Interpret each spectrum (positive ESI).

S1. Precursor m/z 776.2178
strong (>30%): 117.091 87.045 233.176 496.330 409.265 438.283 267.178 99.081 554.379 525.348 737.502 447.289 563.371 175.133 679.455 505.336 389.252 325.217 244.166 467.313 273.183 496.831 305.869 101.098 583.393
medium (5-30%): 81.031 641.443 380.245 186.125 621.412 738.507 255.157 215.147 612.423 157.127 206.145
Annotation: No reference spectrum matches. No confident formula. Low-mass fragments fit 117.091 C6H13O2+, 99.081 C6H11O+, 87.045 C4H7O2+. Eluted at 590 s.

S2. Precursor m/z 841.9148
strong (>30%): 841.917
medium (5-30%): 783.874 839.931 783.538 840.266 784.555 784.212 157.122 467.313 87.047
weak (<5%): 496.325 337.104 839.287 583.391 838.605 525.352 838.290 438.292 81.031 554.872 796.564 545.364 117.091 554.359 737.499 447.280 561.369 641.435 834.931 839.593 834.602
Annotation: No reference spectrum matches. No confident formula. Low-mass fragments fit 157.122 C9H17O2+, 117.091 C6H13O2+. Eluted at 591 s.

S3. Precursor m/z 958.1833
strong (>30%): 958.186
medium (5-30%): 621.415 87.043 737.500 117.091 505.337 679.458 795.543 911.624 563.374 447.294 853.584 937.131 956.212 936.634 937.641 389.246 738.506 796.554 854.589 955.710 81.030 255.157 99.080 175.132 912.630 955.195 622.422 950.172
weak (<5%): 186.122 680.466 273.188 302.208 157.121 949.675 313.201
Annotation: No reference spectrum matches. No confident formula. Low-mass fragments fit 117.091 C6H13O2+, 87.043 C4H7O2+. Eluted at 591 s.

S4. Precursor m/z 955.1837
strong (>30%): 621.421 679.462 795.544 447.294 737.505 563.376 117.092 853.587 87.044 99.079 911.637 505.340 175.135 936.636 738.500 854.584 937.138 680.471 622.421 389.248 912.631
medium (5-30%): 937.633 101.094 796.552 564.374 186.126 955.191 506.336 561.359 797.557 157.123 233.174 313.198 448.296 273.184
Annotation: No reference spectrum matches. No confident formula. Low-mass fragments fit 117.092 C6H13O2+, 87.044 C4H7O2+. Eluted at 592 s.

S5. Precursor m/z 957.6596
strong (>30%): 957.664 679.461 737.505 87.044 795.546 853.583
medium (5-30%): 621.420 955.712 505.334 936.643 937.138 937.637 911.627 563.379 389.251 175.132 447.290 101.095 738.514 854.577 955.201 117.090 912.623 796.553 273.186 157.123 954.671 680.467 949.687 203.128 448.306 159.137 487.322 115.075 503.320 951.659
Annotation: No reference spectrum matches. No confident formula. Low-mass fragments fit 115.075 C6H11O2+, 87.044 C4H7O2+. Eluted at 592 s.

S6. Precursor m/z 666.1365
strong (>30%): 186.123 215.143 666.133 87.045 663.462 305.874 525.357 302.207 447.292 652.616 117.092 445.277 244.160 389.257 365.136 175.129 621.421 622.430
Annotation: Likely inorganic or metal-containing ion. This scan alone may not settle the call. Estimated probability 0.68. Eluted at 595 s.

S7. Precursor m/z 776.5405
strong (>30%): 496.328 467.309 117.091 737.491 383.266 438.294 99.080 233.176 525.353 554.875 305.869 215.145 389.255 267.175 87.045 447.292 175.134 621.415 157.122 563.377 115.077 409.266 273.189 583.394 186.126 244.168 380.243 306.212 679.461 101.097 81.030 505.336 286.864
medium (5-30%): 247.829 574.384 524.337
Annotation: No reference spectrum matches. No confident formula. Low-mass fragments fit 117.091 C6H13O2+, 101.097 C6H13O+, 99.080 C6H11O+. Eluted at 596 s.

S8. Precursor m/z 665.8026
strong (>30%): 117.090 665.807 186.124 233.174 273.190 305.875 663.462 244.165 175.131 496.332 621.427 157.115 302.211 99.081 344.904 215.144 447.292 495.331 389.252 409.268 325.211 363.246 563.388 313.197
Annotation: Likely inorganic or metal-containing ion. This scan alone may not settle the call. Estimated probability 0.78. Eluted at 597 s.

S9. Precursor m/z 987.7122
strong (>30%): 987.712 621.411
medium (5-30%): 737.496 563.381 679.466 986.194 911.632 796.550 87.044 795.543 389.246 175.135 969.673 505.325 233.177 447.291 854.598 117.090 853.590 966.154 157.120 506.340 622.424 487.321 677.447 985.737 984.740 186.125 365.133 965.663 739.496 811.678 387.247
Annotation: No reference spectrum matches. No confident formula. Precursor loses C6H8O6 to 811.678. Low-mass fragments fit 87.044 C4H7O2+. Eluted at 598 s.

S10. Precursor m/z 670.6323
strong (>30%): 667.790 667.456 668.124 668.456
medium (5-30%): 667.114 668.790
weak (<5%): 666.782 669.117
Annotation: Best ion formula, uncertain: C41H84NO5+. Some main peaks are unassigned, so the spectrum may be mixed. Eluted at 598 s.

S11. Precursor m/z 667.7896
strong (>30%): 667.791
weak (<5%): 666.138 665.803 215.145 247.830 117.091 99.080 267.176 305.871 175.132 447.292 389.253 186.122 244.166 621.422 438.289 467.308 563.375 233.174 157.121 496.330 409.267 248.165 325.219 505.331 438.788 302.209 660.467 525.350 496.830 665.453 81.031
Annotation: Likely inorganic or metal-containing ion. This scan alone may not settle the call. Estimated probability 0.78. Eluted at 603 s.

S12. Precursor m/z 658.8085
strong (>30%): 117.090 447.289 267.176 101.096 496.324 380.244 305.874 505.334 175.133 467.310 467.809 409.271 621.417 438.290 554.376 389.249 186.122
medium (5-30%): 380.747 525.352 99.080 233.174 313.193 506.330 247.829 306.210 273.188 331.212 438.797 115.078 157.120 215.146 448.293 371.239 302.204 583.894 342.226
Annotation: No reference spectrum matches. No confident formula. Low-mass fragments fit 101.096 C6H13O+, 99.080 C6H11O+. Eluted at 603 s.

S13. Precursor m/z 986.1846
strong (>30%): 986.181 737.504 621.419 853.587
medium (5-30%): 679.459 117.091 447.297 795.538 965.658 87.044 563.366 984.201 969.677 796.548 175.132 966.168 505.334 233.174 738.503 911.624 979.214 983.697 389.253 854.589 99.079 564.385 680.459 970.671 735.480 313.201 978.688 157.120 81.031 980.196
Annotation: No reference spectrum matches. No confident formula. Low-mass fragments fit 117.091 C6H13O2+, 87.044 C4H7O2+. Eluted at 604 s.

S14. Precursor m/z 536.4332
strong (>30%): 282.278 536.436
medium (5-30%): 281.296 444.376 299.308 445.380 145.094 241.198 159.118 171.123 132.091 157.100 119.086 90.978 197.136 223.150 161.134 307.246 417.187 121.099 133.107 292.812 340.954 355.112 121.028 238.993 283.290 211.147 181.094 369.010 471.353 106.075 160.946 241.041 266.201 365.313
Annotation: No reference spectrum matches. No confident formula. Low-mass fragments fit 171.123 C7H15N4O+. Eluted at 604 s.

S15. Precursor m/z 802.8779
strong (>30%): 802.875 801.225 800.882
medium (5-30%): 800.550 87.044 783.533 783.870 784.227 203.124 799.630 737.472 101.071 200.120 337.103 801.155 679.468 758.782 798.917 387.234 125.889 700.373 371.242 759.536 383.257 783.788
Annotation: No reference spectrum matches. No confident formula. Low-mass fragments fit 101.071 C4H9N2O+, 87.044 C4H7O2+. Eluted at 606 s.

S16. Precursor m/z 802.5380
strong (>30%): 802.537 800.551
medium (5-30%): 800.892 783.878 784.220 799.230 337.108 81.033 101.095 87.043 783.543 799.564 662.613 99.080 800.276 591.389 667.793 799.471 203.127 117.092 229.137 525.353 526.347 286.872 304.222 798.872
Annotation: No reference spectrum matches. No confident formula. Low-mass fragments fit 117.092 C6H13O2+, 87.043 C4H7O2+. Eluted at 606 s.

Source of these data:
Organism: Homo sapiens
Instrument: maXis
Study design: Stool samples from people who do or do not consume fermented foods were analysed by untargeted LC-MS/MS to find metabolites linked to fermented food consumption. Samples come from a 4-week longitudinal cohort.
This injection: material: feces
Title: Danone fermentation study
Tags: fecal, fermentation, fermented foods
